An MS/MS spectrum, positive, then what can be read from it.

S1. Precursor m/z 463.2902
[453.2875 8.8]
[371.1900 4.7]
[340.2038 8.1]
[339.2024 29.1]
[325.1874 4.9] [C15H25N4O4+]
[243.1372 5.7] [C16H19O2+]
[242.1532 5.5] [C16H20NO+]
[228.1715 12.5]
[227.1227 11.2]
[226.1190 100.0]
[217.1345 5.5]
[215.1406 5.3]
[214.1508 5.3]
[211.1447 5.2] [C11H19N2O2+]
[200.1761 5.4]
[198.1250 18.4] [C14H16N+]
[197.1269 17.4] [C10H17N2O2+]
[183.1520 4.9]
[129.1009 22.5] [C6H13N2O+]
[118.0846 7.8] [C5H12NO2+]
[115.0845 13.5]
[86.0950 5.8] [C5H12N+]
Assignment: Tentative composition C24H39N4O5+. The call may need more than this one scan. Estimated probability 0.63. Retention time: 248 s.

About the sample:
Sample origin: Staphylococcus aureus
Mass spectrometer: impact
Medium: CA-MHB
Time: 2.25 h
Method: positive polarity, MS2
Strain: D712
Dataset: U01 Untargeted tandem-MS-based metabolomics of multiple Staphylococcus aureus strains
